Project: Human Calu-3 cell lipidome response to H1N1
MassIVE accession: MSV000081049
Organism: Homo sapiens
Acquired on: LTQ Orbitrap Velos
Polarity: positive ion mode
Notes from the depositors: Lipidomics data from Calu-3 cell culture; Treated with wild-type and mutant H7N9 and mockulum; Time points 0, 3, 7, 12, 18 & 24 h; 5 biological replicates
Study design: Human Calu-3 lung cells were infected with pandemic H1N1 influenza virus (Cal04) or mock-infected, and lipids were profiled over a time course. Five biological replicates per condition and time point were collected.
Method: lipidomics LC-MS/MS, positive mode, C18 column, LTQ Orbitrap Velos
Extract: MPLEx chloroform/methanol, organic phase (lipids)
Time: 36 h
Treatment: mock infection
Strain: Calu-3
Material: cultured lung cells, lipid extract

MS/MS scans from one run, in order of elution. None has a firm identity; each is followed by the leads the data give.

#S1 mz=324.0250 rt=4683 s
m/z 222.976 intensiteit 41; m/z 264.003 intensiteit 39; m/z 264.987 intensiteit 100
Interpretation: Likely inorganic or metal-containing ion. A better scan would help confirm this.

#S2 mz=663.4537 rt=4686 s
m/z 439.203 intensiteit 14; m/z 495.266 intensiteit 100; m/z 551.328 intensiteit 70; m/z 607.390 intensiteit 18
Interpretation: Likely Tris(2,4-di-tert-butylphenyl)phosphate, CC(C)(C)c1ccc(OP(=O)(Oc2ccc(C(C)(C)C)cc2C(C)(C)C)Oc2ccc(C(C)(C)C)cc2C(C)(C)C)c(C(C)(C)C)c1 (C42H63O4P, [M+H]+). Likely class: Organic phosphoric acids and derivatives.
Chance of each structure for C42H63O4P [M+H]+: Tris(2,4-di-tert-butylphenyl)phosphate, CC(C)(C)c1ccc(OP(=O)(Oc2ccc(C(C)(C)C)cc2C(C)(C)C)Oc2ccc(C(C)(C)C)cc2C(C)(C)C)c(C(C)(C)C)c1: 0.80; tris(3,5-ditert-butylphenyl) phosphate, CC(C)(C)c1cc(OP(=O)(Oc2cc(C(C)(C)C)cc(C(C)(C)C)c2)Oc2cc(C(C)(C)C)cc(C(C)(C)C)c2)cc(C(C)(C)C)c1: 0.04; none of these: 0.16
Annotated peaks: 439.203 C26H32O4P+; 495.266 C30H40O4P+; 551.328 C34H48O4P+; 607.390 C38H56O4P+

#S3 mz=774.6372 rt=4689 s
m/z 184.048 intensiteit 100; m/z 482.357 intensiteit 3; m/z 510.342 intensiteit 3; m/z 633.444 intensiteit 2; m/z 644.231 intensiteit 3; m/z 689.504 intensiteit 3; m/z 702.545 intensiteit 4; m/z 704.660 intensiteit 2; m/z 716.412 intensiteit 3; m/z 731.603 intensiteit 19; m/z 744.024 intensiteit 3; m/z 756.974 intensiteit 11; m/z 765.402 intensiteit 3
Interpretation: Best ion formula, uncertain: C44H89NO7P+.

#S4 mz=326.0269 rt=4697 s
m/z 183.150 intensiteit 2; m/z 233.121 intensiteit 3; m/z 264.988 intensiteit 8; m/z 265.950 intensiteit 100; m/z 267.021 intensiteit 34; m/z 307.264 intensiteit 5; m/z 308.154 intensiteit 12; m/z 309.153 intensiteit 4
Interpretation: Likely inorganic or metal-containing ion. A better scan would help confirm this.

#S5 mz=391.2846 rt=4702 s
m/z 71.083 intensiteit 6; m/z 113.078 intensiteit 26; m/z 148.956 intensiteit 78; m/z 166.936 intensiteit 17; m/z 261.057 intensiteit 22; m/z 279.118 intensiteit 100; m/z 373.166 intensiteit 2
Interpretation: Best ion formula, uncertain: C24H39O4+. A better scan would help confirm this. Some main peaks are unassigned, so the spectrum may be mixed.

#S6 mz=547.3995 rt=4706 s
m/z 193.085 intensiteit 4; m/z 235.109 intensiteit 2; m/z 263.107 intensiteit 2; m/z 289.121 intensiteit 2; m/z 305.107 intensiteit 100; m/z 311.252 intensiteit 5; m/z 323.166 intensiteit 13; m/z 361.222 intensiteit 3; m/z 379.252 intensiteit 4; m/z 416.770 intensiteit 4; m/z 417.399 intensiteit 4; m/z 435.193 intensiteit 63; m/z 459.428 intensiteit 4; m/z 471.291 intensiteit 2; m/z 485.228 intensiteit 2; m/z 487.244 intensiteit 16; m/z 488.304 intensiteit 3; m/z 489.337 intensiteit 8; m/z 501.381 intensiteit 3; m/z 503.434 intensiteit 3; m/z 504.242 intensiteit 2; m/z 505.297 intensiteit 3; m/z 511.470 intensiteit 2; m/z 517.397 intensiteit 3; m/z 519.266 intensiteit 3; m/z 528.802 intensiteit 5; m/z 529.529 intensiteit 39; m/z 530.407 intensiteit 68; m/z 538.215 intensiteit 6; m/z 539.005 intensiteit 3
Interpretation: The ion is C33H55O6+. A better scan would help confirm this. Some main peaks are unassigned, so the spectrum may be mixed.

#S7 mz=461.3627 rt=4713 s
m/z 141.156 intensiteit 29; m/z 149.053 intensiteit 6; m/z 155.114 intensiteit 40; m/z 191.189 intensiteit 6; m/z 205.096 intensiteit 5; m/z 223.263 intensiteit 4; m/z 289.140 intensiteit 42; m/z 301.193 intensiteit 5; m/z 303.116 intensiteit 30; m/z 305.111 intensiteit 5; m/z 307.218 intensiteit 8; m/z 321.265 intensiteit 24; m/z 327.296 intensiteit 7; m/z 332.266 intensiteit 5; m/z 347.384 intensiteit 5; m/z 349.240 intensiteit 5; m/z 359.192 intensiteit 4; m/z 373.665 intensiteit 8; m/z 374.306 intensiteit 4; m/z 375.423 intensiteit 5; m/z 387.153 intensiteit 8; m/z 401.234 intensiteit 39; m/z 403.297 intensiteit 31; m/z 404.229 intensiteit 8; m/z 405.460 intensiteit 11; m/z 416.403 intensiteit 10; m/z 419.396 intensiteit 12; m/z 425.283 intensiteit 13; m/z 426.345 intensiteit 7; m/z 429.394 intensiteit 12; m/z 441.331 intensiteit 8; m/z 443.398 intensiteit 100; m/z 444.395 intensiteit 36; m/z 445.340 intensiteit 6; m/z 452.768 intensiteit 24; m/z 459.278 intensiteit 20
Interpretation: Best ion formula, uncertain: C29H49O4+. A better scan would help confirm this. Some main peaks are unassigned, so the spectrum may be mixed.

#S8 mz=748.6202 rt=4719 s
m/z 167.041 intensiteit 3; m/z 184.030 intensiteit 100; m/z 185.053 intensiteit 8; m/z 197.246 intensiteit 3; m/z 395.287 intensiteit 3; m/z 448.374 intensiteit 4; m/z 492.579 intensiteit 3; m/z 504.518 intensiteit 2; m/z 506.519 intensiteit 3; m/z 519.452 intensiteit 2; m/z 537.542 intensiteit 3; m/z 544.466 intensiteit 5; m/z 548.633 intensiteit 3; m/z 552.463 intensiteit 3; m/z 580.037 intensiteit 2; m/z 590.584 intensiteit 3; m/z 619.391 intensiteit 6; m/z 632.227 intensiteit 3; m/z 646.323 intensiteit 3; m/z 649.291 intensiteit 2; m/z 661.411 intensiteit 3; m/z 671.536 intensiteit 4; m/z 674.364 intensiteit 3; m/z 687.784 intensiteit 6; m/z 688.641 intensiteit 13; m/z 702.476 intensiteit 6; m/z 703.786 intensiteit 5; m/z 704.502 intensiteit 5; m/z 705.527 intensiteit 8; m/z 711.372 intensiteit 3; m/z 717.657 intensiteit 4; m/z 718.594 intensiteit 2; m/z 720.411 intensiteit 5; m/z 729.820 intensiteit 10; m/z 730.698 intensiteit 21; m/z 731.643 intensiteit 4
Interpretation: Best ion formula, uncertain: C42H87NO7P+. A better scan would help confirm this.

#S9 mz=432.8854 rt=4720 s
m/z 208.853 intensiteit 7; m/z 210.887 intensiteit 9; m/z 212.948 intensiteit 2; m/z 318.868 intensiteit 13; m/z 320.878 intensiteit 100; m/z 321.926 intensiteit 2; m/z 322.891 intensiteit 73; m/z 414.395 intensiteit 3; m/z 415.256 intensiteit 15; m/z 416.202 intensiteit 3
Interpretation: Likely inorganic or metal-containing ion.

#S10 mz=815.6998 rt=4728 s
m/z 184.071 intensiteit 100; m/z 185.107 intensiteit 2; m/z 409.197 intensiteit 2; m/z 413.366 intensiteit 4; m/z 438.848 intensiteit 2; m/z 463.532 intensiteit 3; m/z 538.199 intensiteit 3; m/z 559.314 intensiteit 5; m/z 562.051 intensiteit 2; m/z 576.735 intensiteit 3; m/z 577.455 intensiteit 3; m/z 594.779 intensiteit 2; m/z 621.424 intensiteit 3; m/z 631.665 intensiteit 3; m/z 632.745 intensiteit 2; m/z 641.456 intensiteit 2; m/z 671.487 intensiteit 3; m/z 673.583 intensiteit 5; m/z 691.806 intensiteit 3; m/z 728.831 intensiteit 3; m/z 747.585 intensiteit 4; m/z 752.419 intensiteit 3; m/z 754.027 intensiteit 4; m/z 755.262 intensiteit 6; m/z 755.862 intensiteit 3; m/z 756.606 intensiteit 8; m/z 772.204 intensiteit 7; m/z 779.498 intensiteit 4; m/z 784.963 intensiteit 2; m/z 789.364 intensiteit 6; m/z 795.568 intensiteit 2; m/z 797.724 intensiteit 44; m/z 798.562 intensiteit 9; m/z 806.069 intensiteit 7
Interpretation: Best ion formula, uncertain: C47H96N2O6P+.

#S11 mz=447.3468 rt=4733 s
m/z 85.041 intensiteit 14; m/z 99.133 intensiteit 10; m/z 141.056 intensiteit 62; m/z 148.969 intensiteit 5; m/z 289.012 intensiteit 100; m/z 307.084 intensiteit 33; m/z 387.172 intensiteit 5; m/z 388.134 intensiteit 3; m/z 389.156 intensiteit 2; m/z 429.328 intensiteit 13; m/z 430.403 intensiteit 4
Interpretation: Best ion formula, uncertain: C28H47O4+. A better scan would help confirm this. Some main peaks are unassigned, so the spectrum may be mixed.

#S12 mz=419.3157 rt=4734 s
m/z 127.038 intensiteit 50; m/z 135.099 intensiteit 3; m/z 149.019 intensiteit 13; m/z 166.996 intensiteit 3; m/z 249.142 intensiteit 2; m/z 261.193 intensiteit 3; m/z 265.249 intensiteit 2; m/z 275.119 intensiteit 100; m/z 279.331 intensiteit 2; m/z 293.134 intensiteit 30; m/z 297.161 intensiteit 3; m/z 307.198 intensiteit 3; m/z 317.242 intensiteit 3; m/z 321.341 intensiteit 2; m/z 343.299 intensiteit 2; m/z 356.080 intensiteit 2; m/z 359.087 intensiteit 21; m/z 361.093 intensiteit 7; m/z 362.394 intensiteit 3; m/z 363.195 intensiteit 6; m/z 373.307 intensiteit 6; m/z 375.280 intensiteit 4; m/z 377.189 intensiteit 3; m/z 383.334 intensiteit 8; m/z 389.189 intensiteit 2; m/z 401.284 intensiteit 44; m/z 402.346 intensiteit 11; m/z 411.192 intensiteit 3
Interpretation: Best ion formula, uncertain: C26H43O4+. Some main peaks are unassigned, so the spectrum may be mixed.

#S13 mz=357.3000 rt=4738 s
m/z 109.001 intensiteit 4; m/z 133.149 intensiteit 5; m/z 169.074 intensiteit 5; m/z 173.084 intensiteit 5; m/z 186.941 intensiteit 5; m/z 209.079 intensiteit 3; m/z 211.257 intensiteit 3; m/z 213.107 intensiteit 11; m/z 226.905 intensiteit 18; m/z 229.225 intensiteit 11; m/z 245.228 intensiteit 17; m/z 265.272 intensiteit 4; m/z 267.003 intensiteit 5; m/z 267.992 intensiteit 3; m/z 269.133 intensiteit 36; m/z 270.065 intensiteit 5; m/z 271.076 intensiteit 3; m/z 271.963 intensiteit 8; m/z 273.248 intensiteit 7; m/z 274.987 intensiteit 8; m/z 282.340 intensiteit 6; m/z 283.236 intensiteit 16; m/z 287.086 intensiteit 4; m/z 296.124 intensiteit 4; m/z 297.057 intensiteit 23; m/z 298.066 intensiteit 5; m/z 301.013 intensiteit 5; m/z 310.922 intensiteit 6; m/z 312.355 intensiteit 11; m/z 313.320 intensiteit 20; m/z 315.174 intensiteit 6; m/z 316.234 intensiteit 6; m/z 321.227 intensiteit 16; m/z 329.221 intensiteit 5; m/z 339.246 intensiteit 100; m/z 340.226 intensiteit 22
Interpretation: Best ion formula, uncertain: C21H41O4+. A better scan would help confirm this.

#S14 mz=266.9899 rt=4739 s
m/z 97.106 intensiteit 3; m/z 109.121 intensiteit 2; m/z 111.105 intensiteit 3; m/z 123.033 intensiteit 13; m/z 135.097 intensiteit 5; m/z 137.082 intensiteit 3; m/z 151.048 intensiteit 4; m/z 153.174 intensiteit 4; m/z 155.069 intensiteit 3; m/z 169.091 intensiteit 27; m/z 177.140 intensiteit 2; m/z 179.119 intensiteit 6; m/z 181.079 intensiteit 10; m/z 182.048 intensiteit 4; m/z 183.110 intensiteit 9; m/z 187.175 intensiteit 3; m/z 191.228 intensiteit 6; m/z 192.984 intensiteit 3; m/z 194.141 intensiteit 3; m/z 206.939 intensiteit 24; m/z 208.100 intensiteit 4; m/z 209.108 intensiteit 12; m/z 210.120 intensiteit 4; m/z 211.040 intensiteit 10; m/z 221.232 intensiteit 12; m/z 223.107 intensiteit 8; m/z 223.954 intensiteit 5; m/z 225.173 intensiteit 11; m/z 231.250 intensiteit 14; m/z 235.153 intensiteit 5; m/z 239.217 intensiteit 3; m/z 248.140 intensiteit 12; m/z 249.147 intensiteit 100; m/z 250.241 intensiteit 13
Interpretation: Likely inorganic or metal-containing ion. A better scan would help confirm this.

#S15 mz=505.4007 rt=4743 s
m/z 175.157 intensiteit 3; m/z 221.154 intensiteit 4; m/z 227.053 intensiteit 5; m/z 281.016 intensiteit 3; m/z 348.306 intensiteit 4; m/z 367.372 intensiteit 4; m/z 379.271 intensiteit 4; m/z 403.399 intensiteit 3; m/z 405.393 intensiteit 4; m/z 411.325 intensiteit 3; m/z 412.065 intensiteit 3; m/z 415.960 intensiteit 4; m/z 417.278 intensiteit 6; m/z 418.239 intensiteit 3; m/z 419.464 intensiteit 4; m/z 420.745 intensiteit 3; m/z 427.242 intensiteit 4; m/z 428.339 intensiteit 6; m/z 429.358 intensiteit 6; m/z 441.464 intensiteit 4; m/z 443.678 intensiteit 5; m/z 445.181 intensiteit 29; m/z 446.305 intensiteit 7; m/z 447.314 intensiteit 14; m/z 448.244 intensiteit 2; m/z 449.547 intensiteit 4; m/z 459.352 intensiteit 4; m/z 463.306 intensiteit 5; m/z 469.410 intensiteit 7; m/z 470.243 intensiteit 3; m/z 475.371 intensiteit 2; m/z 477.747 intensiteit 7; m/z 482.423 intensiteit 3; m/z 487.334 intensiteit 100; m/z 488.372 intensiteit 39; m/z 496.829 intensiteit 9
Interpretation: Best ion formula, uncertain: C30H53N2O4+. A better scan would help confirm this.

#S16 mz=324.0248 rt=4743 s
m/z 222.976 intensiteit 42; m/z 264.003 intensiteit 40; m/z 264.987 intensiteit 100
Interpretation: Likely inorganic or metal-containing ion. A better scan would help confirm this.
